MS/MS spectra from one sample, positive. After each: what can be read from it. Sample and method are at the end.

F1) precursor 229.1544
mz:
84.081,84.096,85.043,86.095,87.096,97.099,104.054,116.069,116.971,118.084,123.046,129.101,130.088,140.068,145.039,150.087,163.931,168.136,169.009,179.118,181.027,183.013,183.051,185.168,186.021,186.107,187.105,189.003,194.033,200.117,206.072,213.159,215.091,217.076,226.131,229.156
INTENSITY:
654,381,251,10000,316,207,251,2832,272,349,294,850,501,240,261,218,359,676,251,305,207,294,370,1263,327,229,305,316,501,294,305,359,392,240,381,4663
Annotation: Ion C11H21N2O3+, likely [M+H]+ of C11H20N2O3; structure open. RT = 40 s.
Peaks:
  229.156: precursor
  86.095: C5H12N+
  84.081: C5H10N+

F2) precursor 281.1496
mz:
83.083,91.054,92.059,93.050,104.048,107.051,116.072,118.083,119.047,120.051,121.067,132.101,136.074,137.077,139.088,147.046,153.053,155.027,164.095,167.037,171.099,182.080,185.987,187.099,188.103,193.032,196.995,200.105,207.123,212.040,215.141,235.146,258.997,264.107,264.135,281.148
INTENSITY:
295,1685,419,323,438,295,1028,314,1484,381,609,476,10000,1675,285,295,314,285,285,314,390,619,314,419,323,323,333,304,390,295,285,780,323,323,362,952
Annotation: Ion C14H21N2O4+, likely [M+H]+ of C14H20N2O4; structure open. RT = 40 s

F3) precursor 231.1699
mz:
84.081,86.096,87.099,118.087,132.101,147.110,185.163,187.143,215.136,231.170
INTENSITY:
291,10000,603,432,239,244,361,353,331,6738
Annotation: Likely ValylIsoleucine, CCC(C)C(NC(=O)C(N)C(C)C)C(=O)O or a close isomer (C11H22N2O3, [M+H]+). A better scan would help confirm this. RT = 42 s.
Peaks:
  231.170: precursor
  86.096: C5H12N+

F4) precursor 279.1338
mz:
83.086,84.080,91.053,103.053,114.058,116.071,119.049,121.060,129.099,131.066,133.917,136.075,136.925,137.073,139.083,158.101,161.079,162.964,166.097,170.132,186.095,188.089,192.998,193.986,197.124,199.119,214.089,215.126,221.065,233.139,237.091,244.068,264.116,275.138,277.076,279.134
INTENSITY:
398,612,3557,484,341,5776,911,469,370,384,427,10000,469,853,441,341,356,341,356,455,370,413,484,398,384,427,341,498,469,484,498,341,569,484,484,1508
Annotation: Likely tyrosyl-proline, NC(Cc1ccc(O)cc1)C(=O)N1CCCC1C(=O)O or a close isomer (C14H18N2O4, [M+H]+). Likely class: Carboxylic acids and derivatives. RT = 42 s.
Chance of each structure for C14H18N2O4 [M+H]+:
  tyrosyl-proline, NC(Cc1ccc(O)cc1)C(=O)N1CCCC1C(=O)O 89%
  none of these 11%
Peaks:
  279.134: precursor
  136.075: C8H10NO+
  121.060: C3H9N2O3+
  119.049: C8H7O+
  116.071: C5H10NO2+
  91.053: C7H7+
  84.080: C5H10N+

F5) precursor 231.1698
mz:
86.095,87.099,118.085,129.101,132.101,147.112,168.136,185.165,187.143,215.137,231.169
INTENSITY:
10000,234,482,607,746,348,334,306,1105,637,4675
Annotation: Likely ValylIsoleucine, CCC(C)C(NC(=O)C(N)C(C)C)C(=O)O or a close isomer (C11H22N2O3, [M+H]+). Likely class: Carboxylic acids and derivatives. A better scan would help confirm this. RT = 41 s.
Peaks:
  231.169: precursor
  215.137: C10H19N2O3+ loss of CH4
  187.143: C9H19N2O2+ loss of C2H4O
  132.101: C6H14NO2+ loss of C5H9NO
  118.085: C5H12NO2+
  86.095: C5H12N+

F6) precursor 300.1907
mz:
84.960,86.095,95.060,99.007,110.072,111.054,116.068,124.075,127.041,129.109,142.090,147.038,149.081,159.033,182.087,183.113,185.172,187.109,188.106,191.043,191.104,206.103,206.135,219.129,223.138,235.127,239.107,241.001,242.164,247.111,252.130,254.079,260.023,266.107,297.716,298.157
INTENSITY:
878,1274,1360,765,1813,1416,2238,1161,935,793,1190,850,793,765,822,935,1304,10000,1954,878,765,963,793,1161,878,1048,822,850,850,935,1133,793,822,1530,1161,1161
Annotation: Tentative composition C14H26N3O4+. A better scan would help confirm this. RT = 46 s

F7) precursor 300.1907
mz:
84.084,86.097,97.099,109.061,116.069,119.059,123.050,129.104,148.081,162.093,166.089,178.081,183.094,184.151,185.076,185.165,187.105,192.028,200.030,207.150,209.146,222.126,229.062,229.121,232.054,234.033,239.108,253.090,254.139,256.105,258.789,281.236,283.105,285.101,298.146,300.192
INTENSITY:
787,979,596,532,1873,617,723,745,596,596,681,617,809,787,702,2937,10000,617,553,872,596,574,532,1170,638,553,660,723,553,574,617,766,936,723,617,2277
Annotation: Tentative composition C14H26N3O4+. A better scan would help confirm this. Some main peaks are unassigned, so the spectrum may be mixed. RT = 45 s

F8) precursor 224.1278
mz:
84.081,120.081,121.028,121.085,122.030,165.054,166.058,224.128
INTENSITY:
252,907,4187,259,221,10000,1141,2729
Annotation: Ion C12H18NO3+, likely [M]+ of C12H18NO3; structure open. Likely class: Benzene and substituted derivatives. RT = 41 s.
Chance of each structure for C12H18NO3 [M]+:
  4-Hydroxybenzoylcholine, C[N+](C)(C)CCOC(=O)c1ccc(O)cc1 31%
  none of these 69%
Peaks:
  224.128: precursor
  165.054: C9H9O3+ loss of C3H9N
  121.028: C7H5O2+
  120.081: C8H10N+

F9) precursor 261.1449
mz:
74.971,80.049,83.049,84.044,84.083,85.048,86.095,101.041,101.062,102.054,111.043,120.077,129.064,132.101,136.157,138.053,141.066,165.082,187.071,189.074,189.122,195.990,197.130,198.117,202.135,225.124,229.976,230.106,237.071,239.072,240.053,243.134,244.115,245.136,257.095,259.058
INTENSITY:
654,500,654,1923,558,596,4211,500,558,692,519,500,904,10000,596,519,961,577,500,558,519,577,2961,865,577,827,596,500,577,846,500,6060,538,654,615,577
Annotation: Ion C11H21N2O5+, likely [M+H]+ of C11H20N2O5; structure open. Likely class: Carboxylic acids and derivatives. RT = 43 s.
Chance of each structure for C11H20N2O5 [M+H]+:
  glutamylisoleucine, CCC(C)C(NC(=O)C(N)CCC(=O)O)C(=O)O 5%
  gamma-Glu-Ile, CCC(C)C(NC(=O)CCC(N)C(=O)O)C(=O)O 5%
  Glu-Leu, CC(C)CC(NC(=O)C(N)CCC(=O)O)C(=O)O 4%
  none of these 86%
Peaks:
  243.134: C11H19N2O4+ loss of H2O
  189.122: C8H17N2O3+ loss of C3H4O2
  187.071: C7H11N2O4+ loss of C4H10O
  141.066: C6H9N2O2+
  132.101: C6H14NO2+
  102.054: C4H8NO2+
  86.095: C5H12N+
  84.044: C4H6NO+
  83.049: C5H7O+
  80.049: C5H6N+

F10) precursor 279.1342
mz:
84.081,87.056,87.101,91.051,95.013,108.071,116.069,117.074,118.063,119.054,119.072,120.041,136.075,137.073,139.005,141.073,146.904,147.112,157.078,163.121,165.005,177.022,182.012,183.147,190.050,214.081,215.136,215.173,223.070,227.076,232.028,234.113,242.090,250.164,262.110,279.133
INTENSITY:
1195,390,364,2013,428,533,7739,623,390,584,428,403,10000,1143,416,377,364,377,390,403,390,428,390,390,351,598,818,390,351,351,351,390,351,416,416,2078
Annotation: [M+H]+ of C14H18N2O4; a weak lead is tyrosyl-proline, NC(Cc1ccc(O)cc1)C(=O)N1CCCC1C(=O)O or something close to it. Likely class: Carboxylic acids and derivatives. RT = 43 s.
Chance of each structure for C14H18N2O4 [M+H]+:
  tyrosyl-proline, NC(Cc1ccc(O)cc1)C(=O)N1CCCC1C(=O)O 24%
  none of these 76%
Peaks:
  279.133: precursor
  136.075: C8H10NO+
  95.013: C5H3O2+
  84.081: C5H10N+

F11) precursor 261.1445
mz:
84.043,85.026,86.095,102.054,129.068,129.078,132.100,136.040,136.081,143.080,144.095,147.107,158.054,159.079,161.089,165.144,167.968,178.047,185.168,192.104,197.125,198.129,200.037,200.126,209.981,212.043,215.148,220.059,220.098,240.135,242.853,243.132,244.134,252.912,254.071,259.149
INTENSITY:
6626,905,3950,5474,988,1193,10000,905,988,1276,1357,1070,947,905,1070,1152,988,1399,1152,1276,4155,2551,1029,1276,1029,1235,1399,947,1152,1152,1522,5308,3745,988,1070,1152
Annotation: Ion C11H21N2O5+, likely [M+H]+ of C11H20N2O5; structure open. RT = 44 s

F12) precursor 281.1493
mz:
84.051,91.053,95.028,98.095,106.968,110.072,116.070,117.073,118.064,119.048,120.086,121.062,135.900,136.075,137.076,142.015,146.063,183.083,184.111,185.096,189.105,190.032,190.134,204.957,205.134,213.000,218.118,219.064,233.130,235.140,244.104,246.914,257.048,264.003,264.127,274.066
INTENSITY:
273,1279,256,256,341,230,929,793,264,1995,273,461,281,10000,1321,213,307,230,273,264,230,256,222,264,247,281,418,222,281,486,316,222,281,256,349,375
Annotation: [M+H]+ of C14H20N2O4; a weak lead is Tyrosyl-Valine, CC(C)C(NC(=O)C(N)Cc1ccc(O)cc1)C(=O)O or something close to it. Likely class: Carboxylic acids and derivatives. RT = 41 s.
Chance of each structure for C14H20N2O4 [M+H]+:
  Tyrosyl-Valine, CC(C)C(NC(=O)C(N)Cc1ccc(O)cc1)C(=O)O 37%
  none of these 63%
Peaks:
  136.075: C8H10NO+
  116.070: C5H10NO2+
  91.053: C7H7+

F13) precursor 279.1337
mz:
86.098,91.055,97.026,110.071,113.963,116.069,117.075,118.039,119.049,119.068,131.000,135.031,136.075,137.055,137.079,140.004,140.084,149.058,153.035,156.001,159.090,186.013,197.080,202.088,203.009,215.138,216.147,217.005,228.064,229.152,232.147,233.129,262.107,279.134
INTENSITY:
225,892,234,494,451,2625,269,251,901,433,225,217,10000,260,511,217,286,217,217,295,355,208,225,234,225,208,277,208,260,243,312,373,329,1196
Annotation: [M+H]+ of C14H18N2O4; a weak lead is tyrosyl-proline, NC(Cc1ccc(O)cc1)C(=O)N1CCCC1C(=O)O or something close to it. Likely class: Carboxylic acids and derivatives. A better scan would help confirm this. RT = 42 s.
Chance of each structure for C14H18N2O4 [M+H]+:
  tyrosyl-proline, NC(Cc1ccc(O)cc1)C(=O)N1CCCC1C(=O)O 41%
  none of these 59%
Peaks:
  279.134: precursor
  136.075: C8H10NO+
  119.049: C8H7O+
  116.069: C5H10NO2+

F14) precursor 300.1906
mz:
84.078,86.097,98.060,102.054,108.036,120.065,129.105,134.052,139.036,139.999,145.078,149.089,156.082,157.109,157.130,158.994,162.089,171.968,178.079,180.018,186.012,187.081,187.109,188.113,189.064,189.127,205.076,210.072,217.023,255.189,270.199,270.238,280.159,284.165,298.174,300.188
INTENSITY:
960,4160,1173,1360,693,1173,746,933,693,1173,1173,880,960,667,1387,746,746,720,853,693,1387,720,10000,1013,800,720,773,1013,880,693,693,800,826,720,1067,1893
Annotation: Tentative composition C14H26N3O4+. A better scan would help confirm this. RT = 45 s.
Chance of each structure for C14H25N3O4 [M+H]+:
  Leu-Ala-Pro, CC(C)CC(N)C(=O)NC(C)C(=O)N1CCCC1C(=O)O 14%
  Ile-Ala-Pro, CCC(C)C(N)C(=O)NC(C)C(=O)N1CCCC1C(=O)O 9%
  Ile-Pro-Ala, CCC(C)C(N)C(=O)N1CCCC1C(=O)NC(C)C(=O)O 8%
  Leu-Pro-Ala, CC(C)CC(N)C(=O)N1CCCC1C(=O)NC(C)C(=O)O 5%
  none of these 64%
Peaks:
  300.188: precursor
  189.127: C13H17O+
  187.109: C11H13N3+•
  120.065: C4H10NO3+
  102.054: C4H8NO2+
  98.060: C5H8NO+
  86.097: C5H12N+

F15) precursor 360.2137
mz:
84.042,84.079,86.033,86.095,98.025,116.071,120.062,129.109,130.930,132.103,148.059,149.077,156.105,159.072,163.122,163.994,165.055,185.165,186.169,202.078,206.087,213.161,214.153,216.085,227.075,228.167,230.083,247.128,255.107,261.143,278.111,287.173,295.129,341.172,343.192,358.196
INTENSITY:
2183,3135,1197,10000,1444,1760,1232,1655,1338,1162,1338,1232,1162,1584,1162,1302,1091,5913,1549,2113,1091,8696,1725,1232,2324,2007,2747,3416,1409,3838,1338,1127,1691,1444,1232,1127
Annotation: Ion formula C16H30N3O6+; adduct and structure open. A better scan would help confirm this. RT = 43 s

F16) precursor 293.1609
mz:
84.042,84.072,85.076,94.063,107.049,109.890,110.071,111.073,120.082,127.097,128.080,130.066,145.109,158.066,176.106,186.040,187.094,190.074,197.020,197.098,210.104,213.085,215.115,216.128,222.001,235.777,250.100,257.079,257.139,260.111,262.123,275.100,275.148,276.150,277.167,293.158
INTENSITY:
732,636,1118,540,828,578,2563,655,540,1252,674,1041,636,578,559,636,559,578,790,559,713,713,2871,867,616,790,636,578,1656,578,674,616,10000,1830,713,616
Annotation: Precursor loses 2 H2O to 257.139. Formula candidates: C14H21N4O3+ (score 0.63, explains 40%). The first would be C14H20N4O3 as [M+H]+. Under C14H21N4O3+: fragment formulas: 275.148 C14H19N4O2+, 257.139 C14H17N4O+, 176.106 C11H14NO+, 127.097 C5H11N4+, 110.071 C5H8N3+, 107.049 C7H7O+, 85.076 C4H9N2+. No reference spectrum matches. RT = 45 s

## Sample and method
Sample origin: Homo sapiens
Instrument: maXis
Method: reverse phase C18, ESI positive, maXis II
Extract: methanol-water (1:1)
Material: feces
Clinical group: healthy
Study: twin study
